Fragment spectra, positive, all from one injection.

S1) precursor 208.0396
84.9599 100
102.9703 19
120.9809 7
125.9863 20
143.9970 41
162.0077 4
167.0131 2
Probably not a sample metabolite as such: calcium adduct ion, CaC7H10N3O2+. Estimated probability 0.80. Observed at 748 s.

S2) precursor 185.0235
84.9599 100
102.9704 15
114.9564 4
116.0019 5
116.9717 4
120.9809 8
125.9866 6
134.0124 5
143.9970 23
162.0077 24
Probably not a sample metabolite as such: calcium adduct ion, CaC5H9N2O3+. Estimated probability 0.93. Observed at 748 s.

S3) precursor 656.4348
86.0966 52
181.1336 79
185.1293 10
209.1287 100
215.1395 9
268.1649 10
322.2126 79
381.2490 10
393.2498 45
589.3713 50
C31H58N7O8+; most likely C31H54N6O8 as [M+NH4]+. No structure assigned. Estimated probability 0.71. Observed at 753 s.
Peak assignments: 86.0966: C5H12N+ | 181.1336: C10H17N2O+ | 185.1293: C9H17N2O2+ | 209.1287: C11H17N2O2+ | 215.1395: C10H19N2O3+ | 268.1649: C13H22N3O3+ | 322.2126: C17H28N3O3+ | 589.3713: C30H49N6O6+ loss of CH9NO2

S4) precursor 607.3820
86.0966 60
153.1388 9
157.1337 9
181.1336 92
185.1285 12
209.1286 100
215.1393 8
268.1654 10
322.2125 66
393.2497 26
Best ion formula, uncertain: C30H51N6O7+. Estimated probability 0.68. Observed at 753 s.
Chance of each structure for C30H50N6O7 [M+H]+: fusahexin, CC(C)CC1NC(=O)C(C)NC(=O)C(CC(C)C)NC(=O)C(CC(C)C)NC(=O)C2CCC3OC(C)C(NC1=O)C(=O)N32, p=10% | CCC(C)C1NC(=O)C2CC=CN2C(=O)C(C(C)O)NC(=O)C(CC(C)C)NC(=O)C(C)NC(=O)C(CC(C)C)NC1=O (in silico), p=7% | not listed, p=83%
Peak assignments: 86.0966: C5H12N+ | 153.1388: C9H17N2+ | 157.1337: C8H17N2O+ | 181.1336: C10H17N2O+ | 185.1285: C9H17N2O2+ | 209.1286: C11H17N2O2+ | 215.1393: C10H19N2O3+ | 268.1654: C13H22N3O3+ | 322.2125: C17H28N3O3+ | 393.2497: C20H33N4O4+

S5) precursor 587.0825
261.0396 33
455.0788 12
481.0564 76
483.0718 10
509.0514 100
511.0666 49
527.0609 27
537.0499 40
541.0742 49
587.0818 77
C30H19O13+; most likely C30H18O13 as [M+H]+. No structure assigned. Estimated probability 0.85. Observed at 755 s.
Peak assignments: 261.0396: C13H9O6+ | 455.0788: C26H15O8+ | 483.0718: C27H15O9+ | 511.0666: C28H15O10+ loss of C2H4O3 | 527.0609: C28H15O11+ loss of C2H4O2 | 541.0742: C29H17O11+ loss of CH2O2 | 587.0818: C30H19O13+ precursor

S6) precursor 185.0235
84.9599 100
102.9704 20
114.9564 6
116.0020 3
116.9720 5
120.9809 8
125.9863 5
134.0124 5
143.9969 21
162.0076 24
Probably not a sample metabolite as such: calcium adduct ion, CaC5H9N2O3+. Estimated probability 0.93. Observed at 755 s.

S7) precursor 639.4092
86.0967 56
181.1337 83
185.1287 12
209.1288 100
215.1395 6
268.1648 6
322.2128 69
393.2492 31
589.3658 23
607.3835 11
Best ion formula, uncertain: C31H55N6O8+. Estimated probability 0.68. Observed at 758 s.
Peak assignments: 86.0967: C5H12N+ | 181.1337: C10H17N2O+ | 185.1287: C9H17N2O2+ | 209.1288: C11H17N2O2+ | 215.1395: C10H19N2O3+ | 268.1648: C13H22N3O3+ | 322.2128: C17H28N3O3+ | 607.3835: C30H51N6O7+ loss of CH4O

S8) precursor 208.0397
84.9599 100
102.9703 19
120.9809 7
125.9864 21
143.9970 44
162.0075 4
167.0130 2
Probably not a sample metabolite as such: calcium adduct ion, CaC7H10N3O2+. Estimated probability 0.80. Observed at 759 s.

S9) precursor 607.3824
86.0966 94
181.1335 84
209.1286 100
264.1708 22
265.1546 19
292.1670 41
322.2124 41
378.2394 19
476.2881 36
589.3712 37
C30H51N6O7+; most likely C30H50N6O7 as [M+H]+. No structure assigned. Likely class: Carboxylic acids and derivatives. Estimated probability 0.87. Observed at 762 s.
Peak assignments: 86.0966: C5H12N+ | 181.1335: C10H17N2O+ | 209.1286: C11H17N2O2+ | 264.1708: C14H22N3O2+ | 265.1546: C14H21N2O3+ | 322.2124: C17H28N3O3+ | 378.2394: C20H32N3O4+ | 476.2881: C24H38N5O5+ | 589.3712: C30H49N6O6+ loss of H2O

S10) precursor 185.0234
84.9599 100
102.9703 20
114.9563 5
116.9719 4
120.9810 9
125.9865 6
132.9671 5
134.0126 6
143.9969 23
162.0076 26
Probably not a sample metabolite as such: calcium adduct ion, CaC5H9N2O3+. Estimated probability 0.93. Observed at 763 s.

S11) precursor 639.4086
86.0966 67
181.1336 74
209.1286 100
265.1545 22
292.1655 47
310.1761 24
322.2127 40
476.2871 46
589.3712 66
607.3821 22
Best ion formula, uncertain: C31H55N6O8+. Another ion of the same compound would help confirm this. Estimated probability 0.56. Observed at 763 s.
Peak assignments: 86.0966: C5H12N+ | 181.1336: C10H17N2O+ | 209.1286: C11H17N2O2+ | 265.1545: C14H21N2O3+ | 292.1655: C15H22N3O3+ | 310.1761: C15H24N3O4+ | 322.2127: C17H28N3O3+ | 476.2871: C24H38N5O5+ | 589.3712: C30H49N6O6+ loss of CH6O2 | 607.3821: C30H51N6O7+ loss of CH4O

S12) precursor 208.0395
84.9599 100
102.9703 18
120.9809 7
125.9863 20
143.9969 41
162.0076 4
Probably not a sample metabolite as such: calcium adduct ion, CaC7H10N3O2+. Estimated probability 0.80. Observed at 764 s.

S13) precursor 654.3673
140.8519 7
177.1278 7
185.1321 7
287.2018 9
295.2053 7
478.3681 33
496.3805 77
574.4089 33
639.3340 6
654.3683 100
Losses from the precursor: SO3 to 574.4089. Tentative formulas, best first: C34H56NO9S+, score 0.16. Observed at 765 s.

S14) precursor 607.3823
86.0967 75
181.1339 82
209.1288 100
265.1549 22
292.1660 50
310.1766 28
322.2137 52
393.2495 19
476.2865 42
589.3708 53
C30H51N6O7+; most likely C30H50N6O7 as [M+H]+. No structure assigned. Likely class: Carboxylic acids and derivatives. Estimated probability 0.87. Observed at 767 s.
Peak assignments: 86.0967: C5H12N+ | 181.1339: C10H17N2O+ | 209.1288: C11H17N2O2+ | 265.1549: C14H21N2O3+ | 292.1660: C15H22N3O3+ | 310.1766: C15H24N3O4+ | 322.2137: C17H28N3O3+ | 393.2495: C20H33N4O4+ | 476.2865: C24H38N5O5+ | 589.3708: C30H49N6O6+ loss of H2O

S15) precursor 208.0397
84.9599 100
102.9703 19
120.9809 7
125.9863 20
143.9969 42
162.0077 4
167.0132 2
Probably not a sample metabolite as such: calcium adduct ion, CaC7H10N3O2+. Estimated probability 0.80. Observed at 769 s.

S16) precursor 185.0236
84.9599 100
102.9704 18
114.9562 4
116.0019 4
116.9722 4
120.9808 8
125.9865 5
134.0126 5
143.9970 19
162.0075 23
Probably not a sample metabolite as such: calcium adduct ion, CaC5H9N2O3+. Estimated probability 0.93. Observed at 769 s.

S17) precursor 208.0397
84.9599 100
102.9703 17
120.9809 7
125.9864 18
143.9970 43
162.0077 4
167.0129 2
Probably not a sample metabolite as such: calcium adduct ion, CaC7H10N3O2+. Estimated probability 0.80. Observed at 774 s.

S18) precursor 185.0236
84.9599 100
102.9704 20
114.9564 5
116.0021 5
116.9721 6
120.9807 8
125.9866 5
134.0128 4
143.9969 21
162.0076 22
Probably not a sample metabolite as such: calcium adduct ion, CaC5H9N2O3+. Estimated probability 0.93. Observed at 779 s.

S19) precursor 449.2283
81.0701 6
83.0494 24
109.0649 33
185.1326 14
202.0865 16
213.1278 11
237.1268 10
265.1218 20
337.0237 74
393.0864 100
Small ions: 109.0649 C7H9O+, 83.0494 C5H7O+, 81.0701 C6H9+. Observed at 782 s.

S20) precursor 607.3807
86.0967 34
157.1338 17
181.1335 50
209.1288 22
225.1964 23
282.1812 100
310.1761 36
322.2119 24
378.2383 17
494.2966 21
Tentatively fusahexin, CC(C)CC1NC(=O)C(C)NC(=O)C(CC(C)C)NC(=O)C(CC(C)C)NC(=O)C2CCC3OC(C)C(NC1=O)C(=O)N32 or a related isomer (C30H50N6O7, [M+H]+). Likely class: Carboxylic acids and derivatives. Estimated probability 0.52. Observed at 782 s.
Chance of each structure for C30H50N6O7 [M+H]+: fusahexin, CC(C)CC1NC(=O)C(C)NC(=O)C(CC(C)C)NC(=O)C(CC(C)C)NC(=O)C2CCC3OC(C)C(NC1=O)C(=O)N32, p=39% | not listed, p=61%
Peak assignments: 86.0967: C5H12N+ | 157.1338: C8H17N2O+ | 181.1335: C10H17N2O+ | 209.1288: C11H17N2O2+ | 225.1964: C13H25N2O+ | 282.1812: C14H24N3O3+ | 310.1761: C15H24N3O4+ | 322.2119: C17H28N3O3+ | 378.2383: C20H32N3O4+ | 494.2966: C24H40N5O6+

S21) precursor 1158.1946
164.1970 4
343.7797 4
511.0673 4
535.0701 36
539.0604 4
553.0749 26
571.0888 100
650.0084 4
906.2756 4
Best ion formula, uncertain: C60H40NO24+. Another ion of the same compound would help confirm this. Some main peaks are unassigned, so the spectrum may be mixed. Observed at 783 s.

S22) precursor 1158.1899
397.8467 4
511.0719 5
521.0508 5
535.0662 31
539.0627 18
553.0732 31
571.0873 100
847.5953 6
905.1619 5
Best ion formula, uncertain: C60H40NO24+. Another ion of the same compound would help confirm this. Some main peaks are unassigned, so the spectrum may be mixed. Observed at 784 s.

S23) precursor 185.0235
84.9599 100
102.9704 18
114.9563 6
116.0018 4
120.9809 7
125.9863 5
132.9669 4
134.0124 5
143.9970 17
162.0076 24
Probably not a sample metabolite as such: calcium adduct ion, CaC5H9N2O3+. Estimated probability 0.93. Observed at 784 s.

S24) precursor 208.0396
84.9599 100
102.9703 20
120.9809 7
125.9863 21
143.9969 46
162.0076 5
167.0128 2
Probably not a sample metabolite as such: calcium adduct ion, CaC7H10N3O2+. Estimated probability 0.80. Observed at 785 s.

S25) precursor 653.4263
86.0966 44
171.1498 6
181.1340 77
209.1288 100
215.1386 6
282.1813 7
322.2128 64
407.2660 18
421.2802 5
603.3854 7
Small ions: 171.1498 C9H19N2O+, 86.0966 C5H12N+. Possible markers: 86.0966 (leucine or isoleucine immonium). Observed at 789 s.

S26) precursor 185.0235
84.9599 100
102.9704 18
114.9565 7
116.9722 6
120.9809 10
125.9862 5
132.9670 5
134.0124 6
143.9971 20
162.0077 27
Probably not a sample metabolite as such: calcium adduct ion, CaC5H9N2O3+. Estimated probability 0.93. Observed at 790 s.

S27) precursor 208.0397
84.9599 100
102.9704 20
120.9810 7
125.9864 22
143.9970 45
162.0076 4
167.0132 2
Probably not a sample metabolite as such: calcium adduct ion, CaC7H10N3O2+. Estimated probability 0.80. Observed at 791 s.

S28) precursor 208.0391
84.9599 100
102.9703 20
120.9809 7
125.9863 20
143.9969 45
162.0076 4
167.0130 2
Probably not a sample metabolite as such: calcium adduct ion, CaC7H10N3O2+. Estimated probability 0.80. Observed at 797 s.

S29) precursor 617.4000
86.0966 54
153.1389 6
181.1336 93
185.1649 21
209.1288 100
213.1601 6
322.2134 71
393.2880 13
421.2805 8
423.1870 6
Best ion formula, uncertain: C32H53N6O6+. Estimated probability 0.51. Observed at 799 s.
Peak assignments: 86.0966: C5H12N+ | 153.1389: C9H17N2+ | 181.1336: C10H17N2O+ | 185.1649: C10H21N2O+ | 209.1288: C11H17N2O2+ | 213.1601: C11H21N2O2+ | 322.2134: C17H28N3O3+ | 421.2805: C22H37N4O4+

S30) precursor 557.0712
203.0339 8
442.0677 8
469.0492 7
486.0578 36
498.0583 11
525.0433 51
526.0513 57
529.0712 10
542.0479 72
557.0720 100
C29H17O12+; most likely C29H16O12 as [M+H]+. No structure assigned. Estimated probability 0.90. Observed at 799 s.
Chance of each structure for C29H16O12 [M+H]+: Morakotin D, COc1cc(O)c2c(c1)C(=O)c1c(c(O)cc(O)c1-c1c(O)cc(O)c3c1C(=O)c1cc(O)cc(O)c1C3=O)C2=O, p=7% | COc1c2c(cc(O)c1-c1c(O)cc3c(c1O)C(=O)c1c(O)cc(O)cc1C3=O)C(=O)c1cc(O)cc(O)c1C2=O (in silico), p=6% | COc1cc(O)c2c(c1-c1c(O)cc(O)c3c1C(=O)c1cc(O)cc(O)c1C3=O)C(=O)c1cc(O)cc(O)c1C2=O (in silico), p=3% | not listed, p=84%
Peak assignments: 203.0339: C11H7O4+ | 442.0677: C25H14O8+• | 486.0578: C26H14O10+• | 498.0583: C27H14O10+• | 557.0720: C29H17O12+ precursor

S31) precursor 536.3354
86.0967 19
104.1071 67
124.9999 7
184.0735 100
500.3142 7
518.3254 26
Tentatively the lipid LPC 18:2;O (C26H50NO8P, [M+H]+). Estimated probability 0.95. Observed at 800 s.
Peak assignments: 86.0967: C5H12N+ | 104.1071: C5H14NO+ | 124.9999: C2H6O4P+ | 184.0735: C5H15NO4P+ | 500.3142: C26H47NO6P+ loss of 2 H2O | 518.3254: C26H49NO7P+ loss of H2O

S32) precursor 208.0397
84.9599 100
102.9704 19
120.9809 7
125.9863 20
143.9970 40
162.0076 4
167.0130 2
Probably not a sample metabolite as such: calcium adduct ion, CaC7H10N3O2+. Estimated probability 0.80. Observed at 802 s.

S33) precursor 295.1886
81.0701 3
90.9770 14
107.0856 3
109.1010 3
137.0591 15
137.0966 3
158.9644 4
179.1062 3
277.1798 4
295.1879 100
Small ions: 109.1010 C8H13+, 107.0856 C8H11+, 81.0701 C6H9+. Observed at 803 s.

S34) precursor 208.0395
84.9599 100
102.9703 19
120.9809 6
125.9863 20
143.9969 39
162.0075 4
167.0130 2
Probably not a sample metabolite as such: calcium adduct ion, CaC7H10N3O2+. Estimated probability 0.80. Observed at 808 s.

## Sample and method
Species: Fusarium culmorum
Mass spectrometer: Q-Exactive
Preparation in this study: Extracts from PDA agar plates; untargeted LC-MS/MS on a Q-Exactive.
Medium: PDA agar
Treatment: monoculture
Dataset: Fusarium - Serratia Interaction
